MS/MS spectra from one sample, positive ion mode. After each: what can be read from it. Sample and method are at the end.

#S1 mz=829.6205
strong (>30%): 115.112 [C7H15O+] 173.153 [C10H21O2+] 231.196 [C13H27O3+]
medium (5-30%): 101.097 [C6H13O+] 117.091 [C6H13O2+] 174.158 175.134 [C9H19O3+] 191.163 [C10H23O3+] 232.201 233.178 249.206 [C13H29O4+] 289.235 [C16H33O4+] 307.251 [C16H35O5+] 829.621 [C43H89O14+ (precursor)]
Assignment: C43H89O14+; most likely C43H88O14 as [M+H]+. No structure assigned. Class: Organooxygen compounds. A better scan would help confirm this. Estimated probability 0.76. Retention 455 s.
Chance of each structure for C43H88O14 [M+H]+: CCCCOC(C)COC(C)COC(C)COC(C)COC(C)COC(C)COC(C)COC(C)COC(C)COC(C)COC(C)COC(C)COC(C)CO (13%) | CCCCOCC(C)OCC(C)OCC(C)OCC(C)OCC(C)OCC(C)OCC(C)OCC(C)OCC(C)OCC(C)OCC(C)OCC(C)OCC(C)O (in silico) (6%) | CCCCOCCCOCCCOCCCOCCCOCCCOCCCOCCCOCCCOCCCOCCCOCCCOCCCOCCCO (4%) | other (77%)

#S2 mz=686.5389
strong (>30%): 686.541 [C35H76NO11+ (precursor)]
medium (5-30%): 89.060 [C4H9O2+] 127.149 [C9H19+] 133.087 [C6H13O3+] 139.148 [C10H19+] 161.117 [C8H17O3+] 177.112 [C8H17O4+] 224.101 537.370 589.427 669.479 669.522 [C35H73O11+ (loss of NH3)] 670.526
weak (<5%): 221.138 [C10H21O5+]
Assignment: Tentative composition C35H76NO11+. Estimated probability 0.58. Retention 457 s.
Chance of each structure for C35H72O11 [M+NH4]+: CCCCCCCCCCCCCCCOCCOCCOCCOCCOCCOCCOCCOCCOCCOCCO (15%) | other (85%)

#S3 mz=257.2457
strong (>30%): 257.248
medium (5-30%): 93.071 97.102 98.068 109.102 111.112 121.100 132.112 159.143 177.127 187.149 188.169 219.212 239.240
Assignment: Tentative composition C16H33O2+. Possibly formed in the source. Retention 458 s.

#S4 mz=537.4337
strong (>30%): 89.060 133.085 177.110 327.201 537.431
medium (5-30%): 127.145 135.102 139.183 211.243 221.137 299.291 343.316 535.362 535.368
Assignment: The ion is C29H61O8+. A better scan would help confirm this. Retention 460 s.

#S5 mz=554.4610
strong (>30%): 537.437 [C29H61O8+ (loss of NH3)] 554.460 [C29H64NO8+ (precursor)]
medium (5-30%): 89.060 111.091 133.086 141.171 177.109 211.239 221.136 222.146 255.269 [C17H35O+] 283.174 [C12H27O7+] 327.203 [C14H31O8+] 538.441
Assignment: Tentatively CCCCCCCCCCCCCCCOCCOCCOCCOCCOCCOCCOCCO or a related isomer (C29H60O8, [M+NH4]+). Class: Organooxygen compounds. Estimated probability 0.60. Retention 461 s.
Chance of each structure for C29H60O8 [M+NH4]+: CCCCCCCCCCCCCCCOCCOCCOCCOCCOCCOCCOCCO (60%) | other (40%)

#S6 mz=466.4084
strong (>30%): 449.383 [C25H53O6+ (loss of NH3)]
medium (5-30%): 89.061 133.086 177.109 239.150 [C10H23O6+] 450.385 451.389 466.408 [C25H56NO6+ (precursor)]
weak (<5%): 134.087 195.126 240.153 263.048 343.315 452.396
Assignment: Tentatively CCCCCCCCCCCCCCCOCCOCCOCCOCCOCCO or a related isomer (C25H52O6, [M+NH4]+). Class: Organooxygen compounds. Estimated probability 0.56. Retention 461 s.
Chance of each structure for C25H52O6 [M+NH4]+: CCCCCCCCCCCCCCCOCCOCCOCCOCCOCCO (56%) | other (44%)

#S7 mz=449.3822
strong (>30%): 133.087 239.148 [C10H23O6+] 449.383 [C25H53O6+ (precursor)]
medium (5-30%): 89.059 91.081 107.072 [C4H11O3+] 127.148 [C9H19+] 177.112 195.121 [C8H19O5+] 211.245 240.150 299.292 [C19H39O2+ (loss of C6H14O4)] 343.327 405.354 [C23H49O5+ (loss of C2H4O)]
Assignment: The ion is C25H53O6+. A better scan would help confirm this. Estimated probability 0.91. Retention 461 s.

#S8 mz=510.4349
strong (>30%): 283.174 [C12H27O7+] 493.409 [C27H57O7+ (loss of NH3)] 510.436 [C27H60NO7+ (precursor)]
medium (5-30%): 89.060 127.151 133.086 177.112 211.236 264.167 284.174 [C11H26NO7+] 285.177 299.295 343.316 494.417
Assignment: Tentatively CCCCCCCCCCCCCCCOCCOCCOCCOCCOCCOCCO or a related isomer (C27H56O7, [M+NH4]+). Class: Organooxygen compounds. Estimated probability 0.59. Retention 462 s.
Chance of each structure for C27H56O7 [M+NH4]+: CCCCCCCCCCCCCCCOCCOCCOCCOCCOCCOCCO (59%) | other (41%)

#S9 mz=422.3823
strong (>30%): 195.124 [C8H19O5+] 405.357 [C23H49O5+ (loss of NH3)] 406.361
medium (5-30%): 89.058 133.085 177.112 196.132 299.295 407.365 422.387 [C23H52NO5+ (precursor)]
weak (<5%): 107.081 111.115 134.090 343.323 [C21H43O3+ (loss of C2H9NO2)]
Assignment: Tentatively 2-[2-[2-(2-pentadecoxyethoxy)ethoxy]ethoxy]ethanol, CCCCCCCCCCCCCCCOCCOCCOCCOCCO or a related isomer (C23H48O5, [M+NH4]+). Class: Organooxygen compounds. Estimated probability 0.63. Retention 462 s.
Chance of each structure for C23H48O5 [M+NH4]+: 2-[2-[2-(2-pentadecoxyethoxy)ethoxy]ethoxy]ethanol, CCCCCCCCCCCCCCCOCCOCCOCCOCCO (63%) | other (37%)

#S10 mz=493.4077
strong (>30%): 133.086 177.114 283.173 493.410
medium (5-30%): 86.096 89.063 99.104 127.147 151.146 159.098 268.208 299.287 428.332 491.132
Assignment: Fragments with one fitting formula: 127.147 C9H19+, 86.096 C5H12N+. Retention 463 s.

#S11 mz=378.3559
strong (>30%): 151.096 [C6H15O4+] 361.330 [C21H45O4+ (loss of NH3)] 362.335
medium (5-30%): 89.062 152.100 156.182 189.004 299.299 341.311 357.197 363.335
weak (<5%): 151.124 203.021 206.983
Assignment: Tentatively 2-[2-(2-pentadecoxyethoxy)ethoxy]ethanol, CCCCCCCCCCCCCCCOCCOCCOCCO or a related isomer (C21H44O4, [M+NH4]+). A better scan would help confirm this. Estimated probability 0.62. Retention 464 s.
Chance of each structure for C21H44O4 [M+NH4]+: 2-[2-(2-pentadecoxyethoxy)ethoxy]ethanol, CCCCCCCCCCCCCCCOCCOCCOCCO (62%) | other (38%)

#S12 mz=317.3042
strong (>30%): 107.071 [C4H11O3+]
medium (5-30%): 85.097 89.062 108.075 111.116 [C8H15+] 112.141 113.132 [C8H17+] 125.129 150.064 151.151 153.163 [C11H21+ (loss of C8H20O3)] 203.176 288.144 317.300
Assignment: Tentative composition C19H41O3+. A better scan would help confirm this. Estimated probability 0.76. Retention 464 s.
Chance of each structure for C19H40O3 [M+H]+: 2-methoxy-3-pentadecoxypropan-1-ol, CCCCCCCCCCCCCCCOCC(CO)OC (13%) | 2-(2-pentadecoxyethoxy)ethanol, CCCCCCCCCCCCCCCOCCOCCO (4%) | other (83%)

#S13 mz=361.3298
strong (>30%): 89.060 151.096 [C6H15O4+] 361.331 [C21H45O4+ (precursor)]
medium (5-30%): 90.062 96.084 107.068 109.075 117.087 127.149 [C9H19+] 133.085 134.085 152.101 155.178 [C11H23+] 211.210
Assignment: Tentative composition C21H45O4+. A better scan would help confirm this. Estimated probability 0.73. Retention 465 s.
Chance of each structure for C21H44O4 [M+H]+: 2-[2-(2-pentadecoxyethoxy)ethoxy]ethanol, CCCCCCCCCCCCCCCOCCOCCOCCO (24%) | other (76%)

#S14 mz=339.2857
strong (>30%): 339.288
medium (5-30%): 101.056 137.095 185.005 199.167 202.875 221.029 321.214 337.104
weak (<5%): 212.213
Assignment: Tentative composition C21H39O3+. Possibly formed in the source. Retention 469 s.

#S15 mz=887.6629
strong (>30%): 115.112 [C7H15O+] 117.090 [C6H13O2+] 173.154 [C10H21O2+] 231.194 [C13H27O3+] 289.236 [C16H33O4+]
medium (5-30%): 101.096 [C6H13O+] 174.157 175.133 [C9H19O3+] 233.176 [C12H25O4+] 249.209 307.248 [C16H35O5+] 365.293 [C19H41O6+] 573.300 887.659 [C46H95O15+ (precursor)]
Assignment: Tentative composition C46H95O15+. Class: Organooxygen compounds. Estimated probability 0.64. Retention 469 s.
Chance of each structure for C46H94O15 [M+H]+: CCCCOCC(C)OCC(C)OCC(C)OCC(C)OCC(C)OCC(C)OCC(C)OCC(C)OCC(C)OCC(C)OCC(C)OCC(C)OCC(C)OCC(C)O (37%) | CCCCOC(C)COC(C)COC(C)COC(C)COC(C)COC(C)COC(C)COC(C)COC(C)COC(C)COC(C)COC(C)COC(C)COC(C)CO (14%) | other (49%)

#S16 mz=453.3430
strong (>30%): 81.032 [C5H5O+] 115.109 117.089 [C6H13O2+] 173.153 [C10H21O2+] 175.131 [C9H19O3+] 231.194 [C13H27O3+] 233.174 [C12H25O4+] 291.216 [C15H31O5+ (loss of C8H18O3)] 347.275
medium (5-30%): 173.179 174.157 243.195 [C14H27O3+] 307.246 [C16H35O5+ (loss of C7H14O3)] 311.221
Assignment: Tentative composition C23H49O8+. Estimated probability 0.59. Retention 470 s.
Chance of each structure for C23H48O8 [M+H]+: CCOC(C)COC(C)COC(C)COC(C)COC(C)COC(C)COC(C)CO (7%) | CCOCC(C)OCC(C)OCC(C)OCC(C)OCC(C)OCC(C)OCC(C)O (7%) | other (86%)

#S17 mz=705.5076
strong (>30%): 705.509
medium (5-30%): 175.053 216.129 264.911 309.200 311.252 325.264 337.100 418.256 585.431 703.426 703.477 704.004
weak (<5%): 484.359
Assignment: Tentative composition C36H74NaO11+. Another ion of the same compound would help confirm this. Retention 474 s.

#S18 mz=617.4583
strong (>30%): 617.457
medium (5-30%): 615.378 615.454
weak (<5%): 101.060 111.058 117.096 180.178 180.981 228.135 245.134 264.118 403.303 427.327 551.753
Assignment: Tentative composition C32H66NaO9+. Another ion of the same compound would help confirm this. Retention 476 s.

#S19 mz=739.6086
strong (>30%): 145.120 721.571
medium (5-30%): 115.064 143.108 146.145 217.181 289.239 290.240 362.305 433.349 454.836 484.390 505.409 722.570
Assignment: No confident match or formula. Retention 496 s.

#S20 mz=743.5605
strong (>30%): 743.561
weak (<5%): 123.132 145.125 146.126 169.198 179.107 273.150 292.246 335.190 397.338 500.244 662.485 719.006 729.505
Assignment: Tentative composition C42H80O8P+. A better scan would help confirm this. Retention 496 s.

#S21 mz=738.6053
strong (>30%): 145.121 [C8H17O2+] 146.127 289.235 [C16H33O4+] 361.294 [C20H41O5+] 738.608 [C40H84NO10+ (precursor)]
medium (5-30%): 205.082 217.177 290.242 433.353 [C24H49O6+] 505.409 [C28H57O7+] 721.580 [C40H81O10+ (loss of NH3)] 722.583 [C39H80NO10+ (loss of CH4)] 723.589 737.049
Assignment: Tentative composition C40H84NO10+. Estimated probability 0.53. Retention 496 s.

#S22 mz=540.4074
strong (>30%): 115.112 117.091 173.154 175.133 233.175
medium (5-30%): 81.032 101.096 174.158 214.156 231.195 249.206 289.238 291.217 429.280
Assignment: Formula candidates: C34H54NO4+ (score 0.22, explains 89%). Retention 499 s.

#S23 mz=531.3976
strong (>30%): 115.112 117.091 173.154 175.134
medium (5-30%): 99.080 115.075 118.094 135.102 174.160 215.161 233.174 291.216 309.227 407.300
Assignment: Fragments with one fitting formula: 174.160 C8H20N3O+. Retention 502 s.

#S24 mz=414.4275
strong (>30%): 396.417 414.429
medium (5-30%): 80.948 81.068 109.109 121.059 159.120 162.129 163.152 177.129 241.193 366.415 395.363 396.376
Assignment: Tentative composition C26H56NO2+. A better scan would help confirm this. Retention 505 s.

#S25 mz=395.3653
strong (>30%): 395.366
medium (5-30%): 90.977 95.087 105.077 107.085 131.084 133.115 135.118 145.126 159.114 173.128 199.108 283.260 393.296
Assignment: Tentative composition C29H47+. A better scan would help confirm this. Retention 506 s.

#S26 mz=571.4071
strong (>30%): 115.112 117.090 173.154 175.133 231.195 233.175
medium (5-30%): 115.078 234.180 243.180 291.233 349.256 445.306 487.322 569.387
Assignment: Not annotated. Retention 507 s.

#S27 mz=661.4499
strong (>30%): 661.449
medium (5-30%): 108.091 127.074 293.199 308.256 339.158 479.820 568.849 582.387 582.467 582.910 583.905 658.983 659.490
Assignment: Tentative composition C33H66NaO11+. Another ion of the same compound would help confirm this. Retention 516 s.

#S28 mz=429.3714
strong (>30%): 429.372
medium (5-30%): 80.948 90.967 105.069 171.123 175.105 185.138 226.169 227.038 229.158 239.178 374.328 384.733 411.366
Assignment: Tentative composition C29H49O2+. Retention 518 s.

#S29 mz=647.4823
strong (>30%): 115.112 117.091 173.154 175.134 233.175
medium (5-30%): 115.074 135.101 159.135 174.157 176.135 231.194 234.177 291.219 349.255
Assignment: Fragments with one fitting formula: 135.101 C6H15O3+. Retention 541 s.

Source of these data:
Source: Homo sapiens
Instrument: maXis
Clinical group: healthy
Material: skin swab, armpit
Time: Week 6
Method: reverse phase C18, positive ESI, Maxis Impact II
Title: Lululemon clothes study
Tags: clothes, beauty
